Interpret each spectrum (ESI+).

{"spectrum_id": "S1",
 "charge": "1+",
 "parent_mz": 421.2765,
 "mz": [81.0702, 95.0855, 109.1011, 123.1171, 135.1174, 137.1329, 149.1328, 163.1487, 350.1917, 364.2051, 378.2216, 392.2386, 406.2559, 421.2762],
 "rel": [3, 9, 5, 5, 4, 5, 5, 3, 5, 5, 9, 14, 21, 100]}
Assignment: Fragments with one fitting formula: 163.1487 C12H19+, 149.1328 C11H17+, 137.1329 C10H17+, 135.1174 C10H15+, 123.1171 C9H15+, 109.1011 C8H13+, 95.0855 C7H11+, 81.0702 C6H9+. Retention 6.3 min.

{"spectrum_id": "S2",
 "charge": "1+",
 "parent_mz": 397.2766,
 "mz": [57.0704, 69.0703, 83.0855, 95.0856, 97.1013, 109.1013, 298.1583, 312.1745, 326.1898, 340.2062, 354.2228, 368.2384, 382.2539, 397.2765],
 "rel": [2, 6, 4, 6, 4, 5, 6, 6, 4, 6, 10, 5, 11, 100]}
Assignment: Fragments with one fitting formula: 109.1013 C8H13+, 97.1013 C7H13+, 95.0856 C7H11+, 83.0855 C6H11+, 69.0703 C5H9+, 57.0704 C4H9+. Retention 6.3 min.

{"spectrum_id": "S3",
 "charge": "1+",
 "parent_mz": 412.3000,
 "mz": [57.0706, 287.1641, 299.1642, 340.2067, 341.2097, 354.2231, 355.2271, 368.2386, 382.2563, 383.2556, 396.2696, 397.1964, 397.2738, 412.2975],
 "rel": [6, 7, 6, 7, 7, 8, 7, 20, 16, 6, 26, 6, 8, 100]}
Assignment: Fragments with one fitting formula: 57.0706 C4H9+. Retention 6.3 min.

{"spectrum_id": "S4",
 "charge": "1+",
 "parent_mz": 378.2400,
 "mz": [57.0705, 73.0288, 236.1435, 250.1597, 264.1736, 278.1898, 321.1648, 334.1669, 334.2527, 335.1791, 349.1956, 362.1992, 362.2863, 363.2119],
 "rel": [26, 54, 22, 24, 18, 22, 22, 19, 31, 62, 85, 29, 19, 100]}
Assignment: Fragments with one fitting formula: 73.0288 C3H5O2+, 57.0705 C4H9+. Retention 6.4 min.

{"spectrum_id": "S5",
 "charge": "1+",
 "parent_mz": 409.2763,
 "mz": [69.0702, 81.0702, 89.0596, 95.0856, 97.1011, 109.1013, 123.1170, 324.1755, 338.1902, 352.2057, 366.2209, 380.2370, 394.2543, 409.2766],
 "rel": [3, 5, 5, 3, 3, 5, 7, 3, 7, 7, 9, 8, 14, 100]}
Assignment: Formula candidates: C24H41O3S+ 0.12. Fragments with one fitting formula: 123.1170 C9H15+, 109.1013 C8H13+, 97.1011 C7H13+, 95.0856 C7H11+, 89.0596 C4H9O2+, 81.0702 C6H9+, 69.0702 C5H9+. Retention 6.4 min.

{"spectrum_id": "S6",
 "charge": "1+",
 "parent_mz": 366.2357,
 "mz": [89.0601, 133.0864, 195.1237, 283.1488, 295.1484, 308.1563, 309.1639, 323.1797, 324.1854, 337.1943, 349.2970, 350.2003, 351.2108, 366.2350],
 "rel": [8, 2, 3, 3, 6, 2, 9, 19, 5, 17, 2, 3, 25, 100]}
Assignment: Fragments with one fitting formula: 133.0864 C6H13O3+, 89.0601 C4H9O2+. Retention 6.4 min.

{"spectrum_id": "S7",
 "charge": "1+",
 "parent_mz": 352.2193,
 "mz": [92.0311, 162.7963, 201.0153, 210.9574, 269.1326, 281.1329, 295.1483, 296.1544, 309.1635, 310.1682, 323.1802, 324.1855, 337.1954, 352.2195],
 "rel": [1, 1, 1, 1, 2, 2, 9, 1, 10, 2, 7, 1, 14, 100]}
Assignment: No confident match or formula. Retention 6.4 min.

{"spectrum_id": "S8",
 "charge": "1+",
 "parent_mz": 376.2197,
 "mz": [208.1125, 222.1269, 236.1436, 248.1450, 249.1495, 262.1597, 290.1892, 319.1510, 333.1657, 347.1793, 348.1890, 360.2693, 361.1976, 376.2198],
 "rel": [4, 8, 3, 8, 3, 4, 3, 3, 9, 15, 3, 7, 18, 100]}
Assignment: Neutral losses: C2H4 to 348.1890. Retention 6.4 min.

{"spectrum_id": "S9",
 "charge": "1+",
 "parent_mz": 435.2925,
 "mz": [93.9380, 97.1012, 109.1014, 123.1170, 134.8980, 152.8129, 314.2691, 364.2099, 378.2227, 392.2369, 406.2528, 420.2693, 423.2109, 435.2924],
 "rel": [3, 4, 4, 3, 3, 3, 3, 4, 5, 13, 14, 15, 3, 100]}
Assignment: Formula candidates: C26H43O3S+ 0.14. Fragments with one fitting formula: 123.1170 C9H15+, 109.1014 C8H13+, 97.1012 C7H13+. Retention 6.4 min.

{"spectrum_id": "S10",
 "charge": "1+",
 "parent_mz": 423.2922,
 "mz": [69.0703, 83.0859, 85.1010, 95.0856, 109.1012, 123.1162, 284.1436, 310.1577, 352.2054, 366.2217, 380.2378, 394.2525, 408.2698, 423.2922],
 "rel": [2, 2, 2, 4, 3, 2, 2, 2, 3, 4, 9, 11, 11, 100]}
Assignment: Formula candidates: C25H43O3S+ 0.09. Fragments with one fitting formula: 123.1162 C9H15+, 109.1012 C8H13+, 95.0856 C7H11+, 85.1010 C6H13+, 83.0859 C6H11+, 69.0703 C5H9+. Retention 6.4 min.

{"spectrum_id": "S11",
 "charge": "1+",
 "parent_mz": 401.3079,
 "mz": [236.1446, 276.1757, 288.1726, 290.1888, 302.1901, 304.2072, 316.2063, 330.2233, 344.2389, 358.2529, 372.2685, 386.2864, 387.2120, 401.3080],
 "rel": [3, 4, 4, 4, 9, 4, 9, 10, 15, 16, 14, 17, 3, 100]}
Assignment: Formula candidates: C23H45O3S+ 0.09. Retention 6.4 min.

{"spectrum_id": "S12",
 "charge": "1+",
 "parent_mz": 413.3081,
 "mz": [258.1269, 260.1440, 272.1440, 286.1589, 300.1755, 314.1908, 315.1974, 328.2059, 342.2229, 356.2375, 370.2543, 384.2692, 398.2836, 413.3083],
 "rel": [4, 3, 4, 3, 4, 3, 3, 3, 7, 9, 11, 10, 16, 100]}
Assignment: Formula candidates: C24H45O3S+ 0.65. Retention 6.5 min.

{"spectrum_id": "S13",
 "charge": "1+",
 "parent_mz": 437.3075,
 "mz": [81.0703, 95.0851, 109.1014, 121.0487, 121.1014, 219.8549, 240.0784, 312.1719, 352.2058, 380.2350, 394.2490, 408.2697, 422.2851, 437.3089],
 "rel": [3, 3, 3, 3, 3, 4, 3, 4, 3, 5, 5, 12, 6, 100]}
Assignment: Fragments with one fitting formula: 121.1014 C9H13+, 109.1014 C8H13+, 95.0851 C7H11+, 81.0703 C6H9+. Retention 6.6 min.

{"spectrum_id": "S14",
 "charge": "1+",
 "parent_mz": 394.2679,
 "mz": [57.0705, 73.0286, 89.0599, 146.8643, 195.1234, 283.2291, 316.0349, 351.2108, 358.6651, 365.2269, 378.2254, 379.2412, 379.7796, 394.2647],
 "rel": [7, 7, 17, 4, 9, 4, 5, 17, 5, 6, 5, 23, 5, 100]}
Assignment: Fragments with one fitting formula: 89.0599 C4H9O2+, 73.0286 C3H5O2+, 57.0705 C4H9+. Retention 6.6 min.

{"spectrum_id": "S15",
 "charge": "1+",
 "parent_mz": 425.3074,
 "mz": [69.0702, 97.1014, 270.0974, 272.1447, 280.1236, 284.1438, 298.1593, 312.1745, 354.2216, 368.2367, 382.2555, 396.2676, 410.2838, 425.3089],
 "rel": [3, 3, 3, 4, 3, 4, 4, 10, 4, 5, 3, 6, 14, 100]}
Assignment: Fragments with one fitting formula: 97.1014 C7H13+, 69.0702 C5H9+. Retention 6.6 min.

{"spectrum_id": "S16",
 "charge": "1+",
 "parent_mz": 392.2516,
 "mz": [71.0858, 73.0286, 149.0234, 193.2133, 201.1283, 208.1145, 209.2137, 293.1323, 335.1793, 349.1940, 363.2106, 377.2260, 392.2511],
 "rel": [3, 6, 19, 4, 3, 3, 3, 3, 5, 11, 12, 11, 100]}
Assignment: Fragments with one fitting formula: 73.0286 C3H5O2+, 71.0858 C5H11+. Retention 6.7 min.

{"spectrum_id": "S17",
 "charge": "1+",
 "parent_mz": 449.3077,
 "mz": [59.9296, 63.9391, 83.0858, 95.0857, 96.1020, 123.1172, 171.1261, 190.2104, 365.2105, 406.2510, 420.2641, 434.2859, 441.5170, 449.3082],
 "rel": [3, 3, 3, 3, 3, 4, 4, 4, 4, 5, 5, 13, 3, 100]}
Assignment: Ion formula probably C18H45N2O10+. Another ion of the same compound would help confirm this. Retention 6.7 min.

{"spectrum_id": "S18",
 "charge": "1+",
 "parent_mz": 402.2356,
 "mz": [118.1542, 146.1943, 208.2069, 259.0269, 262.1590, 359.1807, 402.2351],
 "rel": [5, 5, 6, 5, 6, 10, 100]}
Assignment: [M+H]+ of C23H29F2N3O; best candidate, uncertain: Amperozide, CCNC(=O)N1CCN(CCCC(c2ccc(F)cc2)c2ccc(F)cc2)CC1. Confidence 0.64. Retention 6.7 min.
Peak assignments: 208.2069 C14H26N+; 262.1590 C19H20N+; 359.1807 C20H23F2N3O+•; 402.2351 C23H30F2N3O+ (precursor)
Chance of each structure for C23H29F2N3O [M+H]+: Amperozide, CCNC(=O)N1CCN(CCCC(c2ccc(F)cc2)c2ccc(F)cc2)CC1, p=64%; none of these, p=36%

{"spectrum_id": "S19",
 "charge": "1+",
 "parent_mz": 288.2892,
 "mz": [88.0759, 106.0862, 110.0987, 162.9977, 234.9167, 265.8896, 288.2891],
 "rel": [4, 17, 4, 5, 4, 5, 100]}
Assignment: Ion formula C17H38NO2+; adduct and structure open. Confidence 0.97. Retention 7.2 min.
Peak assignments: 88.0759 C4H10NO+; 106.0862 C4H12NO2+; 288.2891 C17H38NO2+ (precursor)
Chance of each structure for C17H34O2 [M+NH4]+: Methyl hexadecanoate, CCCCCCCCCCCCCCCC(=O)OC, p=30%; FA 17:0, CCCCCCCCCCCCCCCCC(=O)O, p=14%; none of these, p=56%

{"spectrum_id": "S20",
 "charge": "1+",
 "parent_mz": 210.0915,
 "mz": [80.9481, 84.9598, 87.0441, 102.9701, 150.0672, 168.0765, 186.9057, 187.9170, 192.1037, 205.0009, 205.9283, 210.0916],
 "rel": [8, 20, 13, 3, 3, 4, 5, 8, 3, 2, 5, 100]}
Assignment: Fragments with one fitting formula: 87.0441 C4H7O2+. Retention 8.5 min.

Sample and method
Source given for the study: environmental samples
Mass spectrometer: Q Exactive
Preparation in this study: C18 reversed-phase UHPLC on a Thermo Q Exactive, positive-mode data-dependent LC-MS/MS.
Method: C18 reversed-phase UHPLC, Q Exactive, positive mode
Data set: EMP 500 Metabolomics
Tags: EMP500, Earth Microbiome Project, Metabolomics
